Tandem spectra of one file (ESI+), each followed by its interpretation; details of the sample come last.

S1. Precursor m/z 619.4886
337.2348 0.032 C18H34NaO4+
338.2382 0.016
339.2503 0.476 C18H36NaO4+
340.2540 0.014
619.4897 1.000 C36H68NaO6+ (precursor)
Result: Ion formula probably C36H68NaO6+. Estimated probability 0.75. tR 8.6 min.

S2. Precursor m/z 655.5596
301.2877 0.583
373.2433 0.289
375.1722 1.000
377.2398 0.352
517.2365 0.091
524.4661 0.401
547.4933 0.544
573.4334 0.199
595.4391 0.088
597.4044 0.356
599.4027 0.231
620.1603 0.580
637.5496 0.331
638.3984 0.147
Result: Ion formula probably C38H75N2O6+. A better scan would help confirm this. tR 8.6 min.

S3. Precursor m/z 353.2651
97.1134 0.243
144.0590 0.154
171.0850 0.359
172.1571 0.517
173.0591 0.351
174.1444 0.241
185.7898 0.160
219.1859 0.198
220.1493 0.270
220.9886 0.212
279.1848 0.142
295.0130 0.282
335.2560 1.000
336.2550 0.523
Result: Mass differences fit H2O to 335.2560. Formula: undetermined. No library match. tR 9.5 min.

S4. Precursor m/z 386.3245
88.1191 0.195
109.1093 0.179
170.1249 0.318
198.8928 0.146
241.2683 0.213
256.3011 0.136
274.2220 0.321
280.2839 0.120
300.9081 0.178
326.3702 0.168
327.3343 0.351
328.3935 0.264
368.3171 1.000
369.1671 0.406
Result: Ion formula C22H44NO4+; adduct and structure open. tR 9.8 min.

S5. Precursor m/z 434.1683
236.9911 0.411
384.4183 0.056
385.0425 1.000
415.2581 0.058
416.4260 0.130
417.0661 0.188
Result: Ion formula probably C22H26F2N3O2S+. Some main peaks are unassigned, so the spectrum may be mixed. tR 9.9 min.

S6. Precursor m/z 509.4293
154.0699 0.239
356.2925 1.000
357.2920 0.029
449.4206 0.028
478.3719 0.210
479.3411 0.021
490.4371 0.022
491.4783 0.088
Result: Formula candidates: C30H57N2O4+ (score 0.10, explains 39%). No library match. tR 10.4 min.

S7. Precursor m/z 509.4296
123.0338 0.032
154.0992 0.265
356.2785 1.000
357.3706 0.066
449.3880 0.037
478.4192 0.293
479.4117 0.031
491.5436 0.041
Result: Formula candidates: C30H57N2O4+ (score 0.27, explains 52%). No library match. tR 11.3 min.

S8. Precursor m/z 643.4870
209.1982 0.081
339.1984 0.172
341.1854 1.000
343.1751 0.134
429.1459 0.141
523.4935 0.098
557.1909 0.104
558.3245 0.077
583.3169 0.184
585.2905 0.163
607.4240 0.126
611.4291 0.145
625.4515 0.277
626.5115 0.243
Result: Formula candidates: C35H67N2O8+ (score 0.09, explains 35%). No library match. tR 11.4 min.

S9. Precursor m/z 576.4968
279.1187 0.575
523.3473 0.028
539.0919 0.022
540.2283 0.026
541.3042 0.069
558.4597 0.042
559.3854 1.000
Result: Ion formula probably C36H66NO4+. A better scan would help confirm this. Some main peaks are unassigned, so the spectrum may be mixed. tR 11.6 min.

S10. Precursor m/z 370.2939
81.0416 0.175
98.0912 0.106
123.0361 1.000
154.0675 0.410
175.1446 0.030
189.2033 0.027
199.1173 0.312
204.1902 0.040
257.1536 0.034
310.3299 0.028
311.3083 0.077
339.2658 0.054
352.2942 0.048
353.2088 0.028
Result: Ion formula probably C21H40NO4+. A better scan would help confirm this. Some main peaks are unassigned, so the spectrum may be mixed. tR 12.1 min.

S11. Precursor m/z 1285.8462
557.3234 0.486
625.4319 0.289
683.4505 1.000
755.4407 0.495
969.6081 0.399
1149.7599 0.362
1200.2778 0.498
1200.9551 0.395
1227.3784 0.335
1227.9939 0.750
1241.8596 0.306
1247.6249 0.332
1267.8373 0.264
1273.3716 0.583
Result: Mass differences fit H2O to 1267.8373, CO2 to 1241.8596. Formula: undetermined. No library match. tR 12.4 min.

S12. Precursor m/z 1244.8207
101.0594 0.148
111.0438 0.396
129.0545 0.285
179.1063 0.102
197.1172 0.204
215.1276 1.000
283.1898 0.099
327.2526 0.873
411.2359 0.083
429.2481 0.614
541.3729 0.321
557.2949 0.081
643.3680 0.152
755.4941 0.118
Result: Fragments with one fitting formula: 129.0545 C6H9O3+, 111.0438 C6H7O2+, 101.0594 C5H9O2+. Formula: undetermined. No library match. tR 12.4 min.

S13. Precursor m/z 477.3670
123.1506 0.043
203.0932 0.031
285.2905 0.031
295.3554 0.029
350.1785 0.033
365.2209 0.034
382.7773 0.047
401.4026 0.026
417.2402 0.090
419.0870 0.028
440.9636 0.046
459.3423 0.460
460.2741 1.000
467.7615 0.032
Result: Ion formula probably C28H49N2O4+. A better scan would help confirm this. Some main peaks are unassigned, so the spectrum may be mixed. tR 12.7 min.

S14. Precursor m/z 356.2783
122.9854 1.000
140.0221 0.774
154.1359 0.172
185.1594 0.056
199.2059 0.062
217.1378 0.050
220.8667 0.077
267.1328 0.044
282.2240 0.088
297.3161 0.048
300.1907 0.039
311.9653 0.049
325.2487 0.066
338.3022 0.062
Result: Ion formula probably C20H38NO4+. A better scan would help confirm this. Some main peaks are unassigned, so the spectrum may be mixed. tR 13.2 min.

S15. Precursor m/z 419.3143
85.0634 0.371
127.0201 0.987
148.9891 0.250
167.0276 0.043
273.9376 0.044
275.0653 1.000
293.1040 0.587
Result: Ion formula C26H43O4+; adduct and structure open. A better scan would help confirm this. Some main peaks are unassigned, so the spectrum may be mixed. tR 13.2 min.

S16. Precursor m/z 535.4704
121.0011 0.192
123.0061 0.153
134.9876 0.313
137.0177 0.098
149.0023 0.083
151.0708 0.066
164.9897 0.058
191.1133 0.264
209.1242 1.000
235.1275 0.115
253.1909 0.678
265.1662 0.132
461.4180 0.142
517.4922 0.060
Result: Ion formula C34H63O4+; adduct and structure open. A better scan would help confirm this. Some main peaks are unassigned, so the spectrum may be mixed. tR 13.5 min.

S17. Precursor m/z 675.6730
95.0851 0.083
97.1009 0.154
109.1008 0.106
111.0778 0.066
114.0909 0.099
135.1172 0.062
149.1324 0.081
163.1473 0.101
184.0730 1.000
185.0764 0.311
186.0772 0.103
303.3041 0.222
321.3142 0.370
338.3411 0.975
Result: The ion at 338.3411 would be the monomer if this is a proton-bound dimer. Fragments with one fitting formula: 163.1473 C12H19+, 149.1324 C11H17+, 135.1172 C10H15+, 109.1008 C8H13+, 97.1009 C7H13+, 95.0851 C7H11+. Formula: undetermined. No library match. tR 13.6 min.

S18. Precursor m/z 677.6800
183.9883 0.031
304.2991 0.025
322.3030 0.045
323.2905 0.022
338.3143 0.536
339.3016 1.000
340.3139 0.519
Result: Ion formula probably C44H87N2O2+. What was isolated is the M+2 isotope of that ion. tR 13.6 min.

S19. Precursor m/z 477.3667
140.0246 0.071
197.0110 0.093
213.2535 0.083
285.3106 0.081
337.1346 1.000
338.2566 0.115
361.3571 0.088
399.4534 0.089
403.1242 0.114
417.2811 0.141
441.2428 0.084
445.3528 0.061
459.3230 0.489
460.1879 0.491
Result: Ion formula probably C28H49N2O4+. A better scan would help confirm this. Some main peaks are unassigned, so the spectrum may be mixed. tR 13.7 min.

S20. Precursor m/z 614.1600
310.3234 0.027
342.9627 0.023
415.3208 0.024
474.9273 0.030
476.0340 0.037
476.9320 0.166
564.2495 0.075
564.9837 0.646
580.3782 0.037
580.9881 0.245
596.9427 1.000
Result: Reads as siloxane background ion. A better scan would help confirm this. Estimated probability 0.93. tR 13.9 min.

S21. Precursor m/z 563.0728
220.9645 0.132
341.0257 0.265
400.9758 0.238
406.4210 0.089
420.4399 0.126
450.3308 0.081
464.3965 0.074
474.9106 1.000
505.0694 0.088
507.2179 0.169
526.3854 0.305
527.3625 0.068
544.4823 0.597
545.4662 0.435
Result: Reads as siloxane background ion. A better scan would help confirm this. Estimated probability 0.93. tR 14.0 min.

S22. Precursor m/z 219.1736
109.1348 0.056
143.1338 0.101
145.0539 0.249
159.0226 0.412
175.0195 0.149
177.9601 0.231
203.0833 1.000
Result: Ion formula probably C15H23O+. A better scan would help confirm this. Some main peaks are unassigned, so the spectrum may be mixed. tR 14.2 min.

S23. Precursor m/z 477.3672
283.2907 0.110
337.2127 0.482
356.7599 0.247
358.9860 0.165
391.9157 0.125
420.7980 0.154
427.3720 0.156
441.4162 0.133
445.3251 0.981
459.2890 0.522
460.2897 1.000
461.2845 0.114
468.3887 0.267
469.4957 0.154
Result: Ion formula probably C28H49N2O4+. A better scan would help confirm this. Some main peaks are unassigned, so the spectrum may be mixed. tR 14.3 min.

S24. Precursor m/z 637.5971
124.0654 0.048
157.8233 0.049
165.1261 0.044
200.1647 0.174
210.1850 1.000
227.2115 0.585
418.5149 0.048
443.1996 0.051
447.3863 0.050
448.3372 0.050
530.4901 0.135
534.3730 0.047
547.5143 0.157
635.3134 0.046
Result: Formula candidates: C43H77N2O+ (score 0.09, explains 32%). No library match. tR 14.9 min.

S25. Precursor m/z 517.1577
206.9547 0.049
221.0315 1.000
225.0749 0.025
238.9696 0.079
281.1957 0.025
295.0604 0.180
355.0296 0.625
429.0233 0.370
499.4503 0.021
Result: Reads as siloxane background ion. A better scan would help confirm this. Estimated probability 0.93. tR 15.3 min.

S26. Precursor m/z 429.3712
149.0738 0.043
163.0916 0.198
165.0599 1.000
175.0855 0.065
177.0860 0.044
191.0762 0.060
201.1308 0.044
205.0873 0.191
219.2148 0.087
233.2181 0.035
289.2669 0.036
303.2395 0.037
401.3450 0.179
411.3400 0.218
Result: Ion formula C29H49O2+; adduct and structure open. A better scan would help confirm this. Some main peaks are unassigned, so the spectrum may be mixed. tR 15.5 min.

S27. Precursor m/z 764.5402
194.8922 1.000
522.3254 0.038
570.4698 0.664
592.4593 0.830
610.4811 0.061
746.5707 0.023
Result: Ion formula probably C40H79NO10P+. A better scan would help confirm this. tR 15.6 min.

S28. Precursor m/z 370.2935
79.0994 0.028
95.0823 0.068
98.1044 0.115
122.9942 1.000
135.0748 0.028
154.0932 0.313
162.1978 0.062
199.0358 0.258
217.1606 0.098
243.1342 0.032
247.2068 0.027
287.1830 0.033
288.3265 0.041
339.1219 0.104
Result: Ion formula probably C21H40NO4+. tR 16.6 min.

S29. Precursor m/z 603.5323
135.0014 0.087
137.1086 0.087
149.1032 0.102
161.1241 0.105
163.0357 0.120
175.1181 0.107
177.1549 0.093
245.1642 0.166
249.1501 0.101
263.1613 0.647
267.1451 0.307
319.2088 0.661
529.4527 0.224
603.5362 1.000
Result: Ion formula C39H71O4+; adduct and structure open. A better scan would help confirm this. Some main peaks are unassigned, so the spectrum may be mixed. tR 16.9 min.

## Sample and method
Sample origin: Homo sapiens
Acquired on: LTQ Velos ETD
Study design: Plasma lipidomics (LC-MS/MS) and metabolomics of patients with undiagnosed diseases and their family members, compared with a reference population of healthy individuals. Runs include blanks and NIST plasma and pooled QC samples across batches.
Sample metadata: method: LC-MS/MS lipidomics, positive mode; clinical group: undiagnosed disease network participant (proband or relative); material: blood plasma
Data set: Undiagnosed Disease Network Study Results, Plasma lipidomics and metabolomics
